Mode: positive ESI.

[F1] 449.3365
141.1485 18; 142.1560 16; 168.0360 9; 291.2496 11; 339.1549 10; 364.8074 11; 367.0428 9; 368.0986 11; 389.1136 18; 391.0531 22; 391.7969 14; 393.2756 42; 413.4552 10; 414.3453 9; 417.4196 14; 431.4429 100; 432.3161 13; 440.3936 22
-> Losses from the precursor: C4H8 to 393.2756. Tentative composition C26H45N2O4+. This scan alone may not settle the call. Much of the strong signal is not assigned to this ion. Retention time: 11.6 min.

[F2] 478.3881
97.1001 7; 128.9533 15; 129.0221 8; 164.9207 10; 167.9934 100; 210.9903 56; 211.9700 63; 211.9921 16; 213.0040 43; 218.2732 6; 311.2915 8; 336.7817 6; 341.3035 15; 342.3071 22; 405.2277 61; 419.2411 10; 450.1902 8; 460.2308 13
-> Tentative composition C29H52NO4+. This scan alone may not settle the call. Much of the strong signal is not assigned to this ion. Retention time: 11.7 min.

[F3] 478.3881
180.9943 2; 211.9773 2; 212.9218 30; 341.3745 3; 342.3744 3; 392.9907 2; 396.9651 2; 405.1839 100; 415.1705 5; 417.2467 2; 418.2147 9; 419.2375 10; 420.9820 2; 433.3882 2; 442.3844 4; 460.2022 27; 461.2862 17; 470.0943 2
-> Tentative composition C29H52NO4+. This scan alone may not settle the call. Much of the strong signal is not assigned to this ion. Retention time: 11.7 min.

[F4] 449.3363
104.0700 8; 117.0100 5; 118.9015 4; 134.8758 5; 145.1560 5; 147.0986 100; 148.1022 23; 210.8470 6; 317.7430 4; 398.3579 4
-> Tentative composition C26H45N2O4+. This scan alone may not settle the call. Much of the strong signal is not assigned to this ion. Retention time: 11.8 min.

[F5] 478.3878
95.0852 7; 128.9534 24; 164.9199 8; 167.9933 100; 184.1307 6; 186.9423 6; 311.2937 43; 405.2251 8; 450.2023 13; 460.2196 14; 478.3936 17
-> Tentative composition C29H52NO4+. This scan alone may not settle the call. Retention time: 11.8 min.

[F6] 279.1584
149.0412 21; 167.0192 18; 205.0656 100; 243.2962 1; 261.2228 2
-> Ion formula C16H23O4+; adduct and structure open. This scan alone may not settle the call. Much of the strong signal is not assigned to this ion. Retention time: 11.9 min.

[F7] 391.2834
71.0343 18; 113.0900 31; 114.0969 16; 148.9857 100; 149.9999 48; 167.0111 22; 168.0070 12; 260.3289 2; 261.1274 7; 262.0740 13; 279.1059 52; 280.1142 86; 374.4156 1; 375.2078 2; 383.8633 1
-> Tentative composition C24H39O4+. This scan alone may not settle the call. Much of the strong signal is not assigned to this ion. Retention time: 11.9 min.

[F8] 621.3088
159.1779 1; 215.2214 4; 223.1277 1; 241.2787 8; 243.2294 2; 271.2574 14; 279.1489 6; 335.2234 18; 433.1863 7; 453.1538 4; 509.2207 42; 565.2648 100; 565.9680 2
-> Ion formula C33H51O7P2+; adduct and structure open. This scan alone may not settle the call. Retention time: 12.0 min.

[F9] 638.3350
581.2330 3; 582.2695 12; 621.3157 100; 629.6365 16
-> Tentative composition C33H54NO7P2+. This ion alone may not settle the call. Retention time: 12.0 min.

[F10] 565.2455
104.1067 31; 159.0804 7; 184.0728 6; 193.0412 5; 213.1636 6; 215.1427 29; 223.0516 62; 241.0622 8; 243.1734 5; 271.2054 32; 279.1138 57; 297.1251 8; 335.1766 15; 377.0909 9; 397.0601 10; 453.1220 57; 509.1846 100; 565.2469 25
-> Losses from the precursor: C4H8 to 509.1846. Tentative composition C29H43O7P2+. Estimated probability 0.58. Retention time: 12.1 min.

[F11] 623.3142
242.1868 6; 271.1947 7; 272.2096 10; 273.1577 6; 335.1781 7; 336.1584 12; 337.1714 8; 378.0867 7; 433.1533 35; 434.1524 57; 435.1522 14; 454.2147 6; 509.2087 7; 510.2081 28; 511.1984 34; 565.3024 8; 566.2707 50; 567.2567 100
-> Tentative composition C33H51O7P2+. The selected precursor is its M+2 isotope peak. Retention time: 12.1 min.

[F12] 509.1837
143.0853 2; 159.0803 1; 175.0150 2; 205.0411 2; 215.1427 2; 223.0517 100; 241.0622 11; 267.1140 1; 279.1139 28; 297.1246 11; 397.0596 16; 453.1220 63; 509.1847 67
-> Reads as metal adduct ion. Estimated probability 0.66. Retention time: 12.2 min.

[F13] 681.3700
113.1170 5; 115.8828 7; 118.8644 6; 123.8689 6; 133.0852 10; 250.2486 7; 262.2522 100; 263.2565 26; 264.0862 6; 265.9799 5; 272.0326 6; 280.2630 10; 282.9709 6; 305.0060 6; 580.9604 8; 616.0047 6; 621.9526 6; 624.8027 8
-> Candidate ion formulas, none certain: C36H54N2NaO9+ (50% of fragment height). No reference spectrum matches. Retention time: 12.2 min.

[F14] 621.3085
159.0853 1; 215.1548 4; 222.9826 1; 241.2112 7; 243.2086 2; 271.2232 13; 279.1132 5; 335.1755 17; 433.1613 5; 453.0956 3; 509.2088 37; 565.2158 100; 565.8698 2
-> Ion formula C33H51O7P2+; adduct and structure open. This scan alone may not settle the call. Much of the strong signal is not assigned to this ion. Retention time: 12.3 min.

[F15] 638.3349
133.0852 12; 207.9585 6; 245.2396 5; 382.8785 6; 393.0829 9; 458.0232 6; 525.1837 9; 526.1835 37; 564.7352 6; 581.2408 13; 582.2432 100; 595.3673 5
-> Tentative composition C33H54NO7P2+. This ion alone may not settle the call. Much of the strong signal is not assigned to this ion. Retention time: 12.3 min.

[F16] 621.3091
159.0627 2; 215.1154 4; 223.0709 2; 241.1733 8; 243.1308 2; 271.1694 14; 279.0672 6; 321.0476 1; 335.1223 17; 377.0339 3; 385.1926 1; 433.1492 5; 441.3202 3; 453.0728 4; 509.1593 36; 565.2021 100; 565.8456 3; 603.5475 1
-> Ion formula C33H51O7P2+; adduct and structure open. This scan alone may not settle the call. Much of the strong signal is not assigned to this ion. Retention time: 12.5 min.

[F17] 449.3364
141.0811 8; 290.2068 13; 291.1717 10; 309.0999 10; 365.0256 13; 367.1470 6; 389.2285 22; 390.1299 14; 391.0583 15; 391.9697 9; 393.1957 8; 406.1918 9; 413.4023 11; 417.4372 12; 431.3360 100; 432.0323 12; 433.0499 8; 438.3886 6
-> Tentative composition C26H45N2O4+. This scan alone may not settle the call. Much of the strong signal is not assigned to this ion. Retention time: 12.5 min.

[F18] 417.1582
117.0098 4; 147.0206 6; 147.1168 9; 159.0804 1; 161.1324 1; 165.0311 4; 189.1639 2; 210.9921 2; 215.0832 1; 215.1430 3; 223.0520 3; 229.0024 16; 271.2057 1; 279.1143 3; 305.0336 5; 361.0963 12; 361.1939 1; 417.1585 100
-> Losses from the precursor: C4H8 to 361.0963. Ion C19H31O6P2+, likely [M+H]+ of C19H30O6P2; structure open. Estimated probability 0.81. Retention time: 12.5 min.
Candidates for C19H30O6P2 [M+H]+, with the chance of each: CC(C)(C)c1ccc(OP2OCC3(COP(O)OC3)CO2)c(C(C)(C)C)c1: 0.55; something else: 0.45

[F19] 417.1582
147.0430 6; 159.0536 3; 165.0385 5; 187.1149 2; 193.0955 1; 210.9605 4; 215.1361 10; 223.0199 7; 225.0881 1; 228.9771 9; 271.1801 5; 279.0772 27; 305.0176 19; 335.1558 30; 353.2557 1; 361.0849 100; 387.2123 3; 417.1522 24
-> Tentative composition C19H31O6P2+. This scan alone may not settle the call. Much of the strong signal is not assigned to this ion. Retention time: 12.5 min.

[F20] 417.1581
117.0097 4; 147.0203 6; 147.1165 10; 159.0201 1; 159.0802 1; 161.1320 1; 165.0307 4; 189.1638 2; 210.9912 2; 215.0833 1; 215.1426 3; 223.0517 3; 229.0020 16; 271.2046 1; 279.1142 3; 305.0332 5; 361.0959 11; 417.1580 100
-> Losses from the precursor: C4H8 to 361.0959. Ion C19H31O6P2+, likely [M+H]+ of C19H30O6P2; structure open. Estimated probability 0.81. Retention time: 12.7 min.
Candidates for C19H30O6P2 [M+H]+, with the chance of each: CC(C)(C)c1ccc(OP2OCC3(COP(O)OC3)CO2)c(C(C)(C)C)c1: 0.55; something else: 0.45

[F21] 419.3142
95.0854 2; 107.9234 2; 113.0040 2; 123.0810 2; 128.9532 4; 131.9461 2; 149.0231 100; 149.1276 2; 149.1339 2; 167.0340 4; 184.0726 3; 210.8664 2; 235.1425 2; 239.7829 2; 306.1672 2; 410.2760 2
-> Ion C26H43O4+, likely [M+H]+ of C26H42O4; structure open. Likely class: Benzene and substituted derivatives. Estimated probability 0.81. Retention time: 12.7 min.
Candidates for C26H42O4 [M+H]+, with the chance of each: Diisononyl phthalate, CC(C)CCCCCCOC(=O)c1ccccc1C(=O)OCCCCCCC(C)C: 0.13; Dinonyl phthalate, CCCCCCCCCOC(=O)c1ccccc1C(=O)OCCCCCCCCC: 0.07; CCCCC(C)COC(=O)c1ccccc1C(=O)OCCC(C)CC(C)CCCC: 0.07; Octyl decyl phthalate, CCCCCCCCCCOC(=O)c1ccccc1C(=O)OCCCCCCCC: 0.07; 1-O-heptyl 2-O-(9-methyldecyl) benzene-1,2-dicarboxylate, CCCCCCCOC(=O)c1ccccc1C(=O)OCCCCCCCCC(C)C: 0.05; something else: 0.61

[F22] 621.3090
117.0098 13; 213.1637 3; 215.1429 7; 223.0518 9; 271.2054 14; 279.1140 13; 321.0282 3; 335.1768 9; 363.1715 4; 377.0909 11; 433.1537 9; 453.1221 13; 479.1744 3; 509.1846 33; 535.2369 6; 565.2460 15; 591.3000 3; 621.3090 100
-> Losses from the precursor: C4H8 to 565.2460. [M+H]+ of C33H50O7P2; best candidate, uncertain: CC(C)(C)c1ccc(OP2OCC3(CO2)COP(=O)(Oc2ccc(C(C)(C)C)cc2C(C)(C)C)OC3)c(C(C)(C)C)c1. Estimated probability 0.55. Retention time: 12.7 min.
Candidates for C33H50O7P2 [M+H]+, with the chance of each: CC(C)(C)c1ccc(OP2OCC3(CO2)COP(=O)(Oc2ccc(C(C)(C)C)cc2C(C)(C)C)OC3)c(C(C)(C)C)c1: 0.55; something else: 0.45

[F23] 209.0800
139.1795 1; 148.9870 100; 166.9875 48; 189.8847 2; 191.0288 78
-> Ion formula C11H13O4+; adduct and structure open. This scan alone may not settle the call. Much of the strong signal is not assigned to this ion. Retention time: 12.8 min.

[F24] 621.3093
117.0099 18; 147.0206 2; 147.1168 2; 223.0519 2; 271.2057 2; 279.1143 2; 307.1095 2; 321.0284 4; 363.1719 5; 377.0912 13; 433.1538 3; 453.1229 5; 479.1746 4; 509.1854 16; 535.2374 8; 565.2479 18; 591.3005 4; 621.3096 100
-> Losses from the precursor: CH2O to 591.3005, C4H8 to 565.2479. Ion C33H51O7P2+, likely [M+H]+ of C33H50O7P2; structure open. This scan alone may not settle the call. Estimated probability 0.83. Retention time: 12.8 min.
Candidates for C33H50O7P2 [M+H]+, with the chance of each: CC(C)(C)c1ccc(OP2OCC3(CO2)COP(=O)(Oc2ccc(C(C)(C)C)cc2C(C)(C)C)OC3)c(C(C)(C)C)c1: 0.29; CC(C)(C)c1ccc(OP2(=O)OCC3(CO2)COP(=O)(c2ccc(C(C)(C)C)cc2C(C)(C)C)OC3)c(C(C)(C)C)c1 (in silico): 0.03; something else: 0.68

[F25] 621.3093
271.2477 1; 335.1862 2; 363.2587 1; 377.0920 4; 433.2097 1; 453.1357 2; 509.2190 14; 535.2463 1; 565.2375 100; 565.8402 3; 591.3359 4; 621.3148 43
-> Ion formula C33H51O7P2+; adduct and structure open. This scan alone may not settle the call. Much of the strong signal is not assigned to this ion. Retention time: 12.8 min.

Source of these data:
Organism or sample type: Homo sapiens
MS platform: LTQ Velos ETD
Preparation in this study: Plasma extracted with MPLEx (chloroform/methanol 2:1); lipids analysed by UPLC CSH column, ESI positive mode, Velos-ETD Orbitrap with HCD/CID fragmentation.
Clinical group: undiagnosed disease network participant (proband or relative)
Material: blood plasma
Method: LC-MS/MS lipidomics, positive mode
Title: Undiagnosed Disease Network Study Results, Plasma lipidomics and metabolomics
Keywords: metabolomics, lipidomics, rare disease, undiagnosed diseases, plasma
